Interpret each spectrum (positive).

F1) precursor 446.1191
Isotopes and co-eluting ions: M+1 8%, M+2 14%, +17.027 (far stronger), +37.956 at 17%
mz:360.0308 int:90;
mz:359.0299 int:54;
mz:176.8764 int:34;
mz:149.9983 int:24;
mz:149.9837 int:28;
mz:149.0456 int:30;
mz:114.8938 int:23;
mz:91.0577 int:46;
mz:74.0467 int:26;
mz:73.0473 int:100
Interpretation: Likely siloxane background ion. RT = 18.4 min Energy setting: 35.

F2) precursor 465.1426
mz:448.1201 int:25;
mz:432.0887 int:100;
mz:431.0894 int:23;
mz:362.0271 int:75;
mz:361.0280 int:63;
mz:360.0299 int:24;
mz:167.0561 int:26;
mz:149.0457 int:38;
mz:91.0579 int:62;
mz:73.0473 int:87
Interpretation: Likely metal adduct ion. RT = 18.5 min Energy setting: 35.

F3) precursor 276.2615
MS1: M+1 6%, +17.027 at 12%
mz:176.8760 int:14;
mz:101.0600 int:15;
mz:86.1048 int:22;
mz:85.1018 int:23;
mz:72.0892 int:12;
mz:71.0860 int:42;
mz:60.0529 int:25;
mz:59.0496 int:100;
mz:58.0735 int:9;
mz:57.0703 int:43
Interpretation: Likely formula C16H34O3 ([M+H]+, ion C16H35O3+). The selected precursor is its M+1 isotope peak. RT = 18.5 min Energy setting: 35.

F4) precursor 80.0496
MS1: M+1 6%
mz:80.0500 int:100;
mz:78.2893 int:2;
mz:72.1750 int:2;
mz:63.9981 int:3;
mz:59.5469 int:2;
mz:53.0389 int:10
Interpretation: Composition C5H6N+; not identified further. RT = 18.5 min Energy setting: 35.
Peak assignments: m/z 53.0389 C4H5+ loss of HCN; m/z 80.0500 C5H6N+ (precursor)

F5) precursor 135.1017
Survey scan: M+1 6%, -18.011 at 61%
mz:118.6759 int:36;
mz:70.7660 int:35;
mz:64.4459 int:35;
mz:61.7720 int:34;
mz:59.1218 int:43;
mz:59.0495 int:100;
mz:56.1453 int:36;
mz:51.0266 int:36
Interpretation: Composition C6H15O3+; not identified further. A better scan would help confirm this. Much of the strong signal is not assigned to this ion. RT = 18.5 min Energy setting: 35.

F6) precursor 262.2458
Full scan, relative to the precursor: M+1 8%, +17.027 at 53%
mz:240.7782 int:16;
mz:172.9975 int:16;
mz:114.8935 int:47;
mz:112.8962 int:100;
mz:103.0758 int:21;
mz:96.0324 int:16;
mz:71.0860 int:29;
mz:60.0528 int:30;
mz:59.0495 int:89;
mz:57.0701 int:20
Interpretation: Composition C15H33O3+; not identified further. The selected precursor is its M+1 isotope peak. RT = 18.5 min Energy setting: 35.

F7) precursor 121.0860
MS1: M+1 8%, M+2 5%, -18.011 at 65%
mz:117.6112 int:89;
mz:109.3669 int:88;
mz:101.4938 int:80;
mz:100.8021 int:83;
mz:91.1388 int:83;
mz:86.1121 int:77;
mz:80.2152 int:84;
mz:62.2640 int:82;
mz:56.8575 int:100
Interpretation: Tentative composition C5H13O3+. A better scan would help confirm this. Much of the strong signal is not assigned to this ion. RT = 18.5 min Energy setting: 35.

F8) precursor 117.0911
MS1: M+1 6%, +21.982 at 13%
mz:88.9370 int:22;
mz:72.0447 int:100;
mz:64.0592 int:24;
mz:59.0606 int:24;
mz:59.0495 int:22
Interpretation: Likely formula C6H12O2 ([M+H]+, ion C6H13O2+). Much of the strong signal is not assigned to this ion. RT = 18.5 min Energy setting: 35.

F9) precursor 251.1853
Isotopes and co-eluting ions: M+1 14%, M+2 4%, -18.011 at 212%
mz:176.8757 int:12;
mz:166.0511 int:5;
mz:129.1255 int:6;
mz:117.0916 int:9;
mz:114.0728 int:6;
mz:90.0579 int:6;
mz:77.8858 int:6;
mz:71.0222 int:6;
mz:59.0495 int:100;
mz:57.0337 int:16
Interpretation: Likely formula C12H26O5 ([M+H]+, ion C12H27O5+). Likely class: Organooxygen compounds. A better scan would help confirm this. RT = 18.5 min Energy setting: 35.
Structure candidates for C12H26O5 [M+H]+, most likely first: Tetrapropylene glycol, CC(O)COC(C)COC(C)COC(C)CO (48%); CC(O)COCC(C)OC(C)COCC(C)O (6%); 1-[2-[2-(2-hydroxypropoxy)propoxy]propoxy]propan-2-ol, CC(O)COCC(C)OCC(C)OCC(C)O (5%); 3-[3-[3-(3-hydroxypropoxy)propoxy]propoxy]propan-1-ol, OCCCOCCCOCCCOCCCO (3%); something else (38%)
Peak assignments: m/z 57.0337 C3H5O+ loss of C9H22O4; m/z 59.0495 C3H7O+ loss of C9H20O4; m/z 117.0916 C6H13O2+ loss of C6H14O3

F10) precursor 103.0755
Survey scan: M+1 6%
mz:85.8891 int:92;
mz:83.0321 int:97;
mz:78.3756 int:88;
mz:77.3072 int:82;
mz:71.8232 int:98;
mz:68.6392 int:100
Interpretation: Composition C5H11O2+; not identified further. A better scan would help confirm this. Much of the strong signal is not assigned to this ion. RT = 18.5 min Energy setting: 35.

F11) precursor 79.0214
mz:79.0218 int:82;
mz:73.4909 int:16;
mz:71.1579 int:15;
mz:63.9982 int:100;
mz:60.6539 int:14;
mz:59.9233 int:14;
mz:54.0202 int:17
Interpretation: Tentatively Dimethyl sulfoxide, C[S+](C)[O-] (C2H6OS, [M+H]+). RT = 18.5 min Energy setting: 35.
Structure candidates for C2H6OS [M+H]+, most likely first: Dimethyl sulfoxide, C[S+](C)[O-] (67%); 2-Mercaptoethanol, OCCS (19%); 1-sulfanylethanol, CC(O)S (3%); something else (11%)

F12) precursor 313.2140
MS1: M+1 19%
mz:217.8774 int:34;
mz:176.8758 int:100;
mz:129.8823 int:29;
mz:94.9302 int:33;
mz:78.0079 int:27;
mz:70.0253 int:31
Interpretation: Composition C16H34KO3+; not identified further. This ion alone may not settle the call. Much of the strong signal is not assigned to this ion. RT = 18.6 min Energy setting: 35.

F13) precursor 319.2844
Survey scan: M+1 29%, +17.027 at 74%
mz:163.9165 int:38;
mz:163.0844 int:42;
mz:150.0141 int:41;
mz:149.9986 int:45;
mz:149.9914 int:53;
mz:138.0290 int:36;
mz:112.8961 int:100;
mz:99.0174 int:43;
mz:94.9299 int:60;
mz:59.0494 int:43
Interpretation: Tentative composition C18H39O4+. This ion alone may not settle the call. Much of the strong signal is not assigned to this ion. RT = 18.6 min Energy setting: 35.

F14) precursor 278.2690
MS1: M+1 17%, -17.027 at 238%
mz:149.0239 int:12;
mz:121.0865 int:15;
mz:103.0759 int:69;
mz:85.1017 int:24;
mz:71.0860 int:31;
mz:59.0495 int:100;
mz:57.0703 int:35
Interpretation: Tentatively 1-[2-(2-methoxyethoxy)ethoxy]decane, CCCCCCCCCCOCCOCCOC or a related isomer (C15H32O3, [M+NH4]+). Likely class: Organooxygen compounds. RT = 18.6 min Energy setting: 35.
Structure candidates for C15H32O3 [M+NH4]+, most likely first: 1-[2-(2-methoxyethoxy)ethoxy]decane, CCCCCCCCCCOCCOCCOC (52%); 2-(1-decoxypropan-2-yloxy)ethanol, CCCCCCCCCCOCC(C)OCCO (4%); something else (44%)
Peak assignments: m/z 57.0703 C4H9+; m/z 59.0495 C3H7O+; m/z 71.0860 C5H11+; m/z 85.1017 C6H13+ loss of C9H23NO3; m/z 103.0759 C5H11O2+ loss of C10H25NO; m/z 121.0865 C5H13O3+ loss of C10H23N

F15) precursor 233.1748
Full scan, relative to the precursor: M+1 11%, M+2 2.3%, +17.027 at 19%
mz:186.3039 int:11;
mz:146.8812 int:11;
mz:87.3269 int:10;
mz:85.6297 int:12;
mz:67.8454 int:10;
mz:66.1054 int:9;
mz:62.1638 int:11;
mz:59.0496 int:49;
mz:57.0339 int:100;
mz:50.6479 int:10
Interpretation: Composition C12H25O4+; not identified further. RT = 18.6 min Energy setting: 35.
Structure candidates, most likely first: Tetrapropylene glycol, CC(O)COC(C)COC(C)COC(C)CO as [M+H-H2O]+ (8%); 3-[3-(3-prop-2-enoxypropoxy)propoxy]propan-1-ol, C=CCOCCCOCCCOCCCO as [M+H]+ (4%); something else (88%)
Peak assignments: m/z 57.0339 C3H5O+ loss of C9H20O3; m/z 59.0496 C3H7O+ loss of C9H18O3

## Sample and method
Organism or sample type: Vibrio cholerae
MS platform: Thermo Fusion Orbitrap
Run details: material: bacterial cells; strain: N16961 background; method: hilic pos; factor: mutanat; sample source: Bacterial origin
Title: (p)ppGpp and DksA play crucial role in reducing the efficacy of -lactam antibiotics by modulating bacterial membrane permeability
